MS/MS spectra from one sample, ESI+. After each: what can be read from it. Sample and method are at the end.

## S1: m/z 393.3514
393.3516 <100.0%> <C29H45+ (precursor)>
269.2266 <6.8%> <C20H29+>
255.2106 <13.8%> <C19H27+>
243.2107 <9.5%> <C18H27+>
241.1956 <7.6%> <C18H25+>
229.1953 <6.9%> <C17H25+>
217.1955 <7.4%> <C16H25+>
215.1796 <10.1%> <C16H23+>
213.1638 <15.6%> <C16H21+>
203.1798 <14.3%> <C15H23+>
201.1641 <12.8%> <C15H21+>
189.1639 <8.4%> <C14H21+>
187.1483 <17.4%> <C14H19+>
177.1640 <11.3%> <C13H21+>
173.1326 <10.2%> <C13H17+>
163.1482 <18.0%> <C12H19+>
161.1323 <9.9%> <C12H17+>
159.1171 <10.6%> <C12H15+>
149.1327 <17.9%> <C11H17+>
147.1169 <11.2%> <C11H15+>
145.1013 <12.4%> <C11H13+>
137.1325 <24.2%> <C10H17+>
135.1170 <9.8%> <C10H15+>
133.1015 <11.7%> <C10H13+>
131.0858 <7.4%> <C10H11+>
123.1170 <16.6%> <C9H15+>
121.1015 <17.7%> <C9H13+>
119.0860 <15.8%> <C9H11+>
109.1015 <25.3%> <C8H13+>
107.0859 <22.3%> <C8H11+>
105.0703 <12.9%> <C8H9+>
97.1017 <7.1%> <C7H13+>
95.0861 <61.3%> <C7H11+>
93.0706 <9.0%> <C7H9+>
81.0706 <32.4%> <C6H9+>
69.0707 <9.9%> <C5H9+>
Result: Tentative composition C29H45+. Confidence 0.86. Observed at 5.7 min.

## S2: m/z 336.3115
319.2830 <92.1%> <C18H39O4+ (loss of NH3)>
301.2903 <14.9%>
257.2479 <3.8%>
175.1483 <3.7%>
161.1331 <4.1%> <C12H17+>
151.0970 <68.2%> <C6H15O4+>
149.1326 <3.8%>
147.1170 <5.1%> <C11H15+>
137.1326 <6.1%> <C10H17+>
135.1172 <6.6%> <C10H15+>
133.1016 <6.0%> <C10H13+>
133.0864 <25.8%>
123.1176 <10.8%> <C9H15+>
121.1020 <7.9%> <C9H13+>
119.0860 <4.7%> <C9H11+>
114.0918 <3.6%>
111.1174 <5.0%> <C8H15+>
109.1018 <18.5%> <C8H13+>
107.0862 <7.0%> <C8H11+>
107.0708 <4.7%> <C4H11O3+>
105.0705 <5.7%> <C8H9+>
100.0764 <4.8%>
97.1019 <18.0%> <C7H13+>
97.0655 <4.4%> <C6H9O+>
95.0863 <30.9%> <C7H11+>
93.0704 <5.4%> <C7H9+>
89.0606 <100.0%>
85.1022 <22.5%> <C6H13+>
83.0865 <25.5%> <C6H11+>
81.0708 <29.9%> <C6H9+>
79.0552 <4.2%> <C6H7+>
71.0865 <34.6%> <C5H11+>
69.0709 <25.6%> <C5H9+>
67.0553 <18.6%> <C5H7+>
57.0710 <38.5%> <C4H9+>
55.0553 <11.6%> <C4H7+>
Result: [M+NH4]+ of C18H38O4; probably Triethylene Glycol Monododecyl Ether, CCCCCCCCCCCCOCCOCCOCCO or a near isomer. Likely class: Organooxygen compounds. Confidence 0.75. Observed at 5.4 min.
Candidates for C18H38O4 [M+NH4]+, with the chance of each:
- 0.75 Triethylene Glycol Monododecyl Ether, CCCCCCCCCCCCOCCOCCOCCO
- 0.03 2-[2-[2-(10-methylundecoxy)ethoxy]ethoxy]ethanol, CC(C)CCCCCCCCCOCCOCCOCCO
- 0.22 something else

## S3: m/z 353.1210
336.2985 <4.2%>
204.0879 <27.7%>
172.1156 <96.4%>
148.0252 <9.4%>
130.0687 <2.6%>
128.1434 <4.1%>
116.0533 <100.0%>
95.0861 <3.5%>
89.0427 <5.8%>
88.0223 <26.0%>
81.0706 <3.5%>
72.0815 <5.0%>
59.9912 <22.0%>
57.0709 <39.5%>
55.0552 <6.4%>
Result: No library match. Formula: undetermined. By mass alone: 57.0709 C4H9+, 55.0552 C4H7+. Observed at 5.6 min.

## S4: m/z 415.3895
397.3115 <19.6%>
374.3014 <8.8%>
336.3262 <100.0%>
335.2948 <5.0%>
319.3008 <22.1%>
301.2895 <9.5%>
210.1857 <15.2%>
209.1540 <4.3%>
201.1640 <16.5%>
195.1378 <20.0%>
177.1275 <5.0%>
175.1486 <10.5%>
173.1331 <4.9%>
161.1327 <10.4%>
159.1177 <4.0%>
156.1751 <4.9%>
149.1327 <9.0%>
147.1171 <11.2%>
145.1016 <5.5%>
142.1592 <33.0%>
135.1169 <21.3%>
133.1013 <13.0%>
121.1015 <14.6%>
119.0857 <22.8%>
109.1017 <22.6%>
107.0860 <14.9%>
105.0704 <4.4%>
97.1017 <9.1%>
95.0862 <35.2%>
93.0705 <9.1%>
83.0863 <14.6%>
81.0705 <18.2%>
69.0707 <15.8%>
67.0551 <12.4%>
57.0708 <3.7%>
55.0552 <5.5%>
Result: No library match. Formula candidates: C24H51N2O3+ (95% of fragment height). By mass alone: 161.1327 C12H17+, 149.1327 C11H17+, 147.1171 C11H15+, 145.1016 C11H13+, 142.1592 C9H20N+, 135.1169 C10H15+, 133.1013 C10H13+, 121.1015 C9H13+, 119.0857 C9H11+, 109.1017 C8H13+, 107.0860 C8H11+, 97.1017 C7H13+, 95.0862 C7H11+, 93.0705 C7H9+, 83.0863 C6H11+, 81.0705 C6H9+, 69.0707 C5H9+, 67.0551 C5H7+, 55.0552 C4H7+. Observed at 5.5 min.

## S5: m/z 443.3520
443.3505 <59.4%> <C29H47O3+ (precursor)>
425.3416 <82.6%> <C29H45O2+ (loss of H2O)>
397.3467 <100.0%> <C28H45O+ (loss of CH2O2)>
379.3371 <35.2%> <C28H43+ (loss of CH2O2 + H2O)>
289.2158 <12.3%> <C19H29O2+>
283.2426 <12.5%> <C21H31+>
257.2273 <14.9%> <C19H29+>
243.2109 <12.0%> <C18H27+>
235.1698 <16.8%> <C15H23O2+>
217.1948 <35.6%> <C16H25+>
215.1794 <15.9%> <C16H23+>
203.1796 <48.0%> <C15H23+>
201.1644 <16.2%> <C15H21+>
191.1796 <51.6%> <C14H23+>
189.1641 <76.3%> <C14H21+>
187.1488 <12.3%> <C14H19+>
177.1638 <18.3%> <C13H21+>
175.1485 <22.2%> <C13H19+>
163.1483 <68.6%> <C12H19+>
161.1331 <29.4%> <C12H17+>
149.1330 <23.5%> <C11H17+>
147.1174 <26.8%> <C11H15+>
142.9389 <44.7%>
137.1329 <12.4%> <C10H17+>
135.1171 <42.4%> <C10H15+>
133.1015 <24.4%> <C10H13+>
123.1173 <15.2%> <C9H15+>
121.1018 <45.2%> <C9H13+>
119.0859 <34.1%> <C9H11+>
109.1017 <36.3%> <C8H13+>
107.0860 <39.8%> <C8H11+>
105.0704 <12.5%> <C8H9+>
95.0861 <72.7%> <C7H11+>
93.0706 <21.1%> <C7H9+>
81.0706 <24.1%> <C6H9+>
74.0971 <13.2%>
Result: C29H47O3+; most likely C29H46O3 as [M+H]+. No structure assigned. Confidence 0.82. Observed at 5.4 min.
Candidates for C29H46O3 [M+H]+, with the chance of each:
- 0.07 CC1CCCC2(C(=O)O)CCC3(C)C(=CCC4C5(C)CCC(O)C(C)(C)C5CCC43C)C12
- 0.05 CC1CCC2(C(=O)O)CCC3(C)C(=CCC4C3CCC3C(C)(C)C(O)CCC43C)C2C1C
- 0.04 CC1(C)CC2C3=CCC4C5(C)CCC(O)C(C)(C)C5CCC4(C)C3(C)CCC2(C(=O)O)C1
- 0.84 something else

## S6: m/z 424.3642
424.3652 <3.9%> <C22H50NO6+ (precursor)>
407.3372 <77.3%> <C22H47O6+ (loss of NH3)>
381.4101 <3.2%>
381.3672 <2.2%>
257.2480 <5.5%>
239.1492 <27.2%> <C10H23O6+>
195.1226 <2.0%>
177.1129 <7.1%>
151.0966 <2.2%>
133.0862 <38.0%>
99.1174 <3.8%>
89.0605 <100.0%>
85.1020 <16.9%> <C6H13+>
73.0655 <2.2%>
71.0865 <21.4%> <C5H11+>
57.0709 <23.1%> <C4H9+>
Result: [M+NH4]+ of C22H46O6; probably Laureth-5, CCCCCCCCCCCCOCCOCCOCCOCCOCCO or a near isomer. Confidence 0.75. Observed at 5.4 min.
Candidates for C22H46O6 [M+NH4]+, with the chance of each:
- 0.75 Laureth-5, CCCCCCCCCCCCOCCOCCOCCOCCOCCO
- 0.25 something else

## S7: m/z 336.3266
336.3264 <91.5%> <C22H42NO+ (precursor)>
319.2962 <82.1%>
301.2896 <38.0%> <C22H37+ (loss of H2O + NH3)>
161.1330 <12.7%> <C12H17+>
151.0965 <45.9%>
149.1328 <13.1%> <C11H17+>
147.1173 <14.3%> <C11H15+>
137.1326 <14.7%> <C10H17+>
135.1171 <22.6%> <C10H15+>
133.1010 <17.4%> <C10H13+>
133.0862 <25.3%>
123.1172 <30.5%> <C9H15+>
121.1017 <29.9%> <C9H13+>
119.0858 <12.9%> <C9H11+>
114.0919 <13.0%> <C6H12NO+>
111.1174 <14.4%> <C8H15+>
111.0811 <11.4%> <C7H11O+>
109.1017 <61.6%> <C8H13+>
107.0861 <22.1%> <C8H11+>
105.0703 <18.7%> <C8H9+>
100.0762 <18.6%> <C5H10NO+>
97.1018 <50.0%> <C7H13+>
97.0656 <13.9%> <C6H9O+>
95.0862 <97.6%> <C7H11+>
93.0706 <19.0%> <C7H9+>
91.0549 <14.3%> <C7H7+>
89.0604 <82.9%>
85.1019 <23.8%> <C6H13+>
83.0863 <66.9%> <C6H11+>
81.0707 <100.0%> <C6H9+>
79.0552 <15.2%> <C6H7+>
71.0864 <45.5%> <C5H11+>
69.0708 <75.0%> <C5H9+>
67.0552 <48.9%> <C5H7+>
57.0709 <46.4%> <C4H9+>
55.0552 <29.9%> <C4H7+>
Result: Tentative composition C22H42NO+. Confidence 0.87. Observed at 5.4 min.

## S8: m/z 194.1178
194.1178 <100.0%> <C11H16NO2+ (precursor)>
135.1172 <7.0%> <C10H15+ (loss of CHNO2)>
135.0443 <62.3%> <C8H7O2+ (loss of C3H9N)>
107.0495 <4.2%> <C7H7O+ (loss of C4H9NO)>
93.0702 <1.6%>
58.0661 <15.9%> <C3H8N+>
Result: C11H16NO2+; most likely C11H16NO2 as [M]+. No structure assigned. Confidence 0.88. Observed at 5.5 min.
Candidates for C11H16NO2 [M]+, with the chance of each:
- 0.56 (4-carboxyphenyl)methyl-trimethylazanium, C[N+](C)(C)Cc1ccc(C(=O)O)cc1
- 0.06 (3-carboxyphenyl)methyl-trimethylazanium, C[N+](C)(C)Cc1cccc(C(=O)O)c1
- 0.38 something else

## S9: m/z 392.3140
392.3134 <100.0%> <C22H43NNaO3+ (precursor)>
374.3036 <16.4%> <C22H41NNaO2+ (loss of H2O)>
290.2080 <3.5%> <C16H29NNaO2+>
276.1945 <3.2%> <C15H27NNaO2+>
250.1776 <16.1%> <C13H25NNaO2+>
238.1786 <1.6%>
236.1624 <3.6%> <C12H23NNaO2+>
222.1832 <3.5%> <C12H25NNaO+>
221.1750 <27.8%>
220.1676 <4.0%> <C12H23NNaO+>
192.1358 <6.1%> <C10H19NNaO+>
178.1208 <9.4%> <C9H17NNaO+>
164.1047 <8.5%> <C8H15NNaO+>
150.0894 <10.4%> <C7H13NNaO+>
149.0231 <3.3%>
136.0738 <7.4%> <C6H11NNaO+>
122.0579 <3.7%> <C5H9NNaO+>
108.0426 <7.4%> <C4H7NNaO+>
95.0346 <4.1%>
94.0270 <32.4%> <C3H5NNaO+>
81.0193 <75.9%>
Result: Tentative composition C22H43NNaO3+. Confidence 0.66. Observed at 5.4 min.

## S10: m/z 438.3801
421.3520 <11.3%> <C23H49O6+ (loss of NH3)>
239.1489 <99.8%> <C10H23O6+>
177.1122 <7.9%>
151.0967 <4.4%> <C6H15O4+>
133.0861 <44.7%>
89.0603 <100.0%>
71.0862 <4.3%> <C5H11+>
57.0707 <4.1%> <C4H9+>
Result: C23H52NO6+; most likely C23H48O6 as [M+NH4]+. No structure assigned. Likely class: Organooxygen compounds. Confidence 0.89. Observed at 5.7 min.
Candidates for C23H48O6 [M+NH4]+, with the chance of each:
- 0.20 2-[2-[2-[2-(2-tridecoxyethoxy)ethoxy]ethoxy]ethoxy]ethanol, CCCCCCCCCCCCCOCCOCCOCCOCCOCCO
- 0.11 CCCCCCCCCCCC(C)OCCOCCOCCOCCOCCO (in silico)
- 0.69 something else

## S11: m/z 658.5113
658.5095 <59.5%> <C33H72NO11+ (precursor)>
596.2902 <3.3%>
459.2791 <54.3%> <C20H43O11+>
381.4627 <6.0%>
381.4160 <13.4%>
381.3758 <4.9%>
177.1125 <18.3%> <C8H17O4+>
133.0859 <52.4%> <C6H13O3+>
89.0603 <100.0%> <C4H9O2+>
Result: C33H72NO11+; most likely C33H68O11 as [M+NH4]+. No structure assigned. Confidence 0.77. Observed at 5.5 min.
Candidates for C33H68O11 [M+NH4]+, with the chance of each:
- 0.23 C13-Alcohol-10-ethoxylate, CCCCCCCCCCCCCOCCOCCOCCOCCOCCOCCOCCOCCOCCOCCO
- 0.20 CCCCCCCCCCCC(C)OCCOCCOCCOCCOCCOCCOCCOCCOCCOCCO
- 0.05 CC(C)CCCCCCCCCCOCCOCCOCCOCCOCCOCCOCCOCCOCCOCCO
- 0.52 something else

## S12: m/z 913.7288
457.3691 <14.5%> <C30H49O3+>
439.3576 <89.9%> <C30H47O2+>
411.3626 <81.8%> <C29H47O+>
393.3515 <10.5%> <C29H45+>
297.2564 <6.6%> <C22H33+>
249.1851 <19.9%> <C16H25O2+>
247.1686 <3.2%>
231.2105 <10.3%> <C17H27+>
229.1949 <2.3%>
221.1897 <3.4%>
217.1954 <9.9%> <C16H25+>
215.1801 <3.9%>
207.1744 <3.6%>
205.1957 <20.9%> <C15H25+>
203.1797 <65.2%> <C15H23+>
201.1637 <3.8%>
191.1795 <100.0%> <C14H23+>
189.1639 <30.8%> <C14H21+>
187.1482 <7.0%> <C14H19+>
177.1640 <16.0%> <C13H21+>
175.1487 <13.5%> <C13H19+>
163.1483 <28.9%> <C12H19+>
161.1327 <7.0%> <C12H17+>
149.1329 <13.2%> <C11H17+>
147.1171 <11.3%> <C11H15+>
135.1169 <16.8%> <C10H15+>
133.1014 <12.5%> <C10H13+>
123.1173 <6.3%> <C9H15+>
121.1014 <21.4%> <C9H13+>
119.0858 <14.0%> <C9H11+>
109.1017 <19.8%> <C8H13+>
107.0863 <16.6%> <C8H11+>
105.0706 <2.7%>
95.0861 <32.9%> <C7H11+>
93.0703 <3.9%>
81.0702 <4.9%> <C6H9+>
Result: Ion formula C60H97O6+; adduct and structure open. This scan alone may not settle the call. Confidence 0.94. Observed at 5.6 min.

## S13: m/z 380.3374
363.3105 <73.1%> <C20H43O5+ (loss of NH3)>
195.1230 <25.2%> <C8H19O5+>
177.1130 <5.6%>
151.0964 <3.2%>
133.0860 <27.5%>
107.0705 <4.0%> <C4H11O3+>
89.0604 <100.0%>
85.1019 <15.9%> <C6H13+>
73.0657 <2.7%>
71.0864 <27.1%> <C5H11+>
57.0708 <26.6%> <C4H9+>
Result: [M+NH4]+ of C20H42O5; probably 3,6,9,12-Tetraoxatetracosan-1-ol, CCCCCCCCCCCCOCCOCCOCCOCCO or a near isomer. Likely class: Organooxygen compounds. Confidence 0.80. Observed at 5.4 min.
Candidates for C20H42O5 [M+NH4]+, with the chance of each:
- 0.80 3,6,9,12-Tetraoxatetracosan-1-ol, CCCCCCCCCCCCOCCOCCOCCOCCO
- 0.06 2-[2-[2-[2-(3-methylundecoxy)ethoxy]ethoxy]ethoxy]ethanol, CCCCCCCCC(C)CCOCCOCCOCCOCCO
- 0.14 something else

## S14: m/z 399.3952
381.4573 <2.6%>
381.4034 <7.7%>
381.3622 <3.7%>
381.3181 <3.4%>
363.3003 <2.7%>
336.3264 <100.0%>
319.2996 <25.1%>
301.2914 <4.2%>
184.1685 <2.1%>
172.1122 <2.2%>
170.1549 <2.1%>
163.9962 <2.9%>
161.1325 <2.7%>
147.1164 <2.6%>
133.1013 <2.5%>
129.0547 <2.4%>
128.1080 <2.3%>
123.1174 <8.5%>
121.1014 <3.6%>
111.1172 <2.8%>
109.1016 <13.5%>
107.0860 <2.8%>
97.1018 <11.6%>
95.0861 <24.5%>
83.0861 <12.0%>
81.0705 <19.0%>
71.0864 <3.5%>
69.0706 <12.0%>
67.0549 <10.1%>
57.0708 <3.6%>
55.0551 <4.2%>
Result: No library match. Formula candidates: C24H51N2O2+ (79% of fragment height). By mass alone: 123.1174 C9H15+, 109.1016 C8H13+, 97.1018 C7H13+, 95.0861 C7H11+, 83.0861 C6H11+, 81.0705 C6H9+, 69.0706 C5H9+, 67.0549 C5H7+. Observed at 5.4 min.

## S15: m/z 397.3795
381.4409 <9.4%>
381.3994 <4.4%>
352.3212 <100.0%> <C22H42NO2+ (loss of C2H7N)>
335.2953 <40.0%>
317.2824 <4.3%>
201.1643 <4.7%> <C15H21+>
195.1738 <2.7%>
161.1323 <4.8%> <C12H17+>
147.1173 <3.3%>
141.1270 <4.0%> <C9H17O+>
137.1327 <4.6%> <C10H17+>
135.1173 <4.3%> <C10H15+>
133.1014 <3.7%>
123.1172 <10.2%> <C9H15+>
121.1013 <2.7%>
109.1014 <20.8%> <C8H13+>
107.0859 <3.7%>
97.1016 <4.4%> <C7H13+>
95.0862 <35.0%> <C7H11+>
83.0861 <9.2%> <C6H11+>
81.0706 <32.6%> <C6H9+>
71.0861 <2.9%>
69.0707 <7.6%> <C5H9+>
67.0551 <16.8%> <C5H7+>
57.0707 <4.5%> <C4H9+>
Result: Tentative composition C24H49N2O2+. This scan alone may not settle the call. Confidence 0.54. Observed at 5.5 min.

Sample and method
Species: Plumeria rubra
Acquired on: Q Exactive
Material: leaves
Method: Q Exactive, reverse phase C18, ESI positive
Extract: ethyl acetate (100%)
Dataset: sdiv ecometabolomics toydataset
